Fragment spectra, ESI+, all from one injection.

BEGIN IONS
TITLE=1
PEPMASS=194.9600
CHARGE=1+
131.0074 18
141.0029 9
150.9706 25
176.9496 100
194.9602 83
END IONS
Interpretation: Precursor loses H2O to 176.9496, CO2 to 150.9706. RT = 0.0 min

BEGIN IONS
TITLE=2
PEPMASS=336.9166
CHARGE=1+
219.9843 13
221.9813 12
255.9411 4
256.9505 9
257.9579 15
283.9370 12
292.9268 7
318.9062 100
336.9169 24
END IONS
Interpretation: Composition C13H7Cl4O2+; not identified further. What was isolated is the M+2 isotope of that ion. RT = 0.2 min

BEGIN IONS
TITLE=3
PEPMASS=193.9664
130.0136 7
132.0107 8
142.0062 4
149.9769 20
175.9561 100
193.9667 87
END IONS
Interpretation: Likely iron adduct ion: FeC7H6O3+. (p = 0.83). RT = 0.2 min

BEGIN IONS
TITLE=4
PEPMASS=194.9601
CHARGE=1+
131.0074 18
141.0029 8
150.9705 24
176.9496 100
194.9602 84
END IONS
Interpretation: Precursor loses H2O to 176.9496, CO2 to 150.9705. RT = 0.4 min

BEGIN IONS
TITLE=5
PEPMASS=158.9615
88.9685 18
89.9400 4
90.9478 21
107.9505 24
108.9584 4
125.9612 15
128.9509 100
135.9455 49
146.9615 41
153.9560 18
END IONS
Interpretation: Likely inorganic or metal-containing ion. (p = 0.80). RT = 0.5 min

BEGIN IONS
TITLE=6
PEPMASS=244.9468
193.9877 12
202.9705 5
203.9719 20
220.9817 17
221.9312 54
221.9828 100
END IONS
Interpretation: Likely inorganic or metal-containing ion. (p = 0.80). RT = 0.5 min

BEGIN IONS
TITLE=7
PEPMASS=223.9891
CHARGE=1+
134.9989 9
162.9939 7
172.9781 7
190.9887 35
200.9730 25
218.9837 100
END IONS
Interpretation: Likely metal adduct ion. (p = 0.58). RT = 0.6 min

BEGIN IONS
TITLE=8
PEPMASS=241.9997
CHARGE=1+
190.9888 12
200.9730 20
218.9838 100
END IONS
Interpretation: Likely inorganic or metal-containing ion. (p = 0.80). RT = 0.6 min

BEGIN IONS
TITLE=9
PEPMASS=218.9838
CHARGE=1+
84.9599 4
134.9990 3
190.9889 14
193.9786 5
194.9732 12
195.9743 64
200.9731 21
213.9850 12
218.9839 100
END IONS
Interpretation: Likely inorganic or metal-containing ion. (p = 0.80). RT = 0.6 min

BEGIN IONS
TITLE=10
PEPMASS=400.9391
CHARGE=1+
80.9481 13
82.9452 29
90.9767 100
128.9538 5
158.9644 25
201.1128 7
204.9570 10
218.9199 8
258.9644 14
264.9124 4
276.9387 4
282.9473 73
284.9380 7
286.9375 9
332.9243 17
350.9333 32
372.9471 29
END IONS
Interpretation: Likely inorganic or metal-containing ion. (p = 0.80). RT = 0.6 min

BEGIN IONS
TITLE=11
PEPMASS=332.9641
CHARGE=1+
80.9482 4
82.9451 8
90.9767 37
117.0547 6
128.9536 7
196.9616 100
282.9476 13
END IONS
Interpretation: Likely inorganic or metal-containing ion. (p = 0.80). RT = 0.6 min

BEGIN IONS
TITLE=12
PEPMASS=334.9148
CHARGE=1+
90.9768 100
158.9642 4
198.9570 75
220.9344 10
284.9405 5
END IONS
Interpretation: Likely inorganic or metal-containing ion. (p = 0.80). RT = 0.6 min

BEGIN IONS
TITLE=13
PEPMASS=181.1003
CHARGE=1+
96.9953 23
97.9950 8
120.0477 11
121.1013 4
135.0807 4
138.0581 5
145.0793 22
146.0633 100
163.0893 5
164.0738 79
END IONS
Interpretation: Tentative formulas, best first: C6H17N2O2S+ (score 0.92, explains 55%). Top candidate: [M+H]+ of C6H16N2O2S. If C6H17N2O2S+: fragments: 164.0738 C6H14NO2S+, 163.0893 C6H15N2OS+, 146.0633 C6H12NOS+, 145.0793 C6H13N2S+, 138.0581 C4H12NO2S+, 120.0477 C4H10NOS+. Precursor loses NH3 to 164.0738, H2O + NH3 to 146.0633, 2 H2O to 145.0793. RT = 0.6 min

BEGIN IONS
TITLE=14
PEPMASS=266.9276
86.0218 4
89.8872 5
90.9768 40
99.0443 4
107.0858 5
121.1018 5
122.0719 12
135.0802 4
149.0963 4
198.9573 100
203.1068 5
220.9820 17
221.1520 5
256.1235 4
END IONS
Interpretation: Likely inorganic or metal-containing ion. A better scan would help confirm this. (p = 0.78). RT = 0.6 min

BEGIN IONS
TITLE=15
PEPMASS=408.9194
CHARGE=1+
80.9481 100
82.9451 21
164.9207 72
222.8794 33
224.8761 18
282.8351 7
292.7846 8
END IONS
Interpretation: Likely inorganic or metal-containing ion. (p = 0.80). RT = 0.6 min

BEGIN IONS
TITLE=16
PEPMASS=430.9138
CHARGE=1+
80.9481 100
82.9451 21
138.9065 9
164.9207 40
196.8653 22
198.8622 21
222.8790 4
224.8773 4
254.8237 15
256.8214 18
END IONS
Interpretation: Likely inorganic or metal-containing ion. (p = 0.80). RT = 0.6 min

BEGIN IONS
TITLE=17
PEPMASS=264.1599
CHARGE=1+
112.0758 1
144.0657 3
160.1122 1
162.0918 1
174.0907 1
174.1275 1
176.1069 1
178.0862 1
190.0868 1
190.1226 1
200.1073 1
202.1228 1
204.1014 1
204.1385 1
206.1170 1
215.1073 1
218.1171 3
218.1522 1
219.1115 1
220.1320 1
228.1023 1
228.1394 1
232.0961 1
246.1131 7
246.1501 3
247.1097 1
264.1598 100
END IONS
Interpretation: Composition C15H22NO3+; not identified further. (p = 0.95). RT = 0.7 min.
Peak formulas, by exact mass: 112.0758: C6H10NO+ (C9H12O2 lost); 144.0657: C6H10NO3+ (C9H12 lost); 160.1122: C11H14N+ (C4H8O3 lost); 162.0918: C10H12NO+ (C5H10O2 lost); 174.0907: C11H12NO+ (C4H10O2 lost); 174.1275: C12H16N+ (C3H6O3 lost); 176.1069: C11H14NO+ (C4H8O2 lost); 178.0862: C10H12NO2+ (C5H10O lost); 190.0868: C11H12NO2+ (C4H10O lost); 190.1226: C12H16NO+ (C3H6O2 lost); 200.1073: C13H14NO+ (C2H8O2 lost); 202.1228: C13H16NO+ (C2H6O2 lost); 204.1014: C12H14NO2+ (C3H8O lost); 204.1385: C13H18NO+ (C2H4O2 lost); 206.1170: C12H16NO2+ (C3H6O lost); 215.1073: C14H15O2+ (CH7NO lost); 218.1171: C13H16NO2+ (C2H6O lost); 228.1394: C15H18NO+ (2 H2O lost); 264.1598: precursor

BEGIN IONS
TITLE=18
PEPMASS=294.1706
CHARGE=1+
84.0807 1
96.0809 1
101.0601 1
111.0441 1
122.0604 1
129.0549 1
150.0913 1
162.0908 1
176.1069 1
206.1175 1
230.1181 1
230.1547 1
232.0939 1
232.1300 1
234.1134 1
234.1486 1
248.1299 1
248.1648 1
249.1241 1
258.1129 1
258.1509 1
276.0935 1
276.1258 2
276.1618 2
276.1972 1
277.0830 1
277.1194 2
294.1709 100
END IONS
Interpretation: Composition C16H24NO4+; not identified further. A better scan would help confirm this. (p = 0.97). RT = 0.7 min.
Peak formulas, by exact mass: 84.0807: C5H10N+; 96.0809: C6H10N+ (C10H14O4 lost); 101.0601: C5H9O2+ (C11H15NO2 lost); 111.0441: C6H7O2+ (C10H17NO2 lost); 122.0604: C7H8NO+ (C9H16O3 lost); 129.0549: C6H9O3+ (C10H15NO lost); 150.0913: C9H12NO+ (C7H12O3 lost); 162.0908: C10H12NO+ (C6H12O3 lost); 176.1069: C11H14NO+ (C5H10O3 lost); 206.1175: C12H16NO2+ (C4H8O2 lost); 230.1181: C14H16NO2+ (C2H8O2 lost); 230.1547: C15H20NO+ (CH2O2 + H2O lost); 234.1134: C13H16NO3+ (C3H8O lost); 234.1486: C14H20NO2+ (C2H4O2 lost); 248.1648: C15H22NO2+ (CH2O2 lost); 294.1709: precursor

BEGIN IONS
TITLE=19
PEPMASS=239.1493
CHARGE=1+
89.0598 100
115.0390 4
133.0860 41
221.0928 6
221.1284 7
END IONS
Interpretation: Likely pentaethylene glycol, OCCOCCOCCOCCOCCO (C10H22O6, [M+H]+). Likely class: Organooxygen compounds. (p = 0.85). RT = 0.7 min.
Structure candidates for C10H22O6 [M+H]+, most likely first: pentaethylene glycol, OCCOCCOCCOCCOCCO 0.85; other 0.15
Peak formulas, by exact mass: 89.0598: C4H9O2+ (piece *CCOCCO); 115.0390: C5H7O3+ (C5H16O3 lost); 133.0860: C6H13O3+ (piece *CCOCCOCCO)

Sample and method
Source given for the study: environmental samples
Mass spectrometer: Q Exactive
Study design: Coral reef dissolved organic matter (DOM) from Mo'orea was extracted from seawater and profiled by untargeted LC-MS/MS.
Setting: coral reef, Mo'orea
Method: Q Exactive LC-MS/MS, PPL extract
Material: seawater DOM (PPL extract)
Title: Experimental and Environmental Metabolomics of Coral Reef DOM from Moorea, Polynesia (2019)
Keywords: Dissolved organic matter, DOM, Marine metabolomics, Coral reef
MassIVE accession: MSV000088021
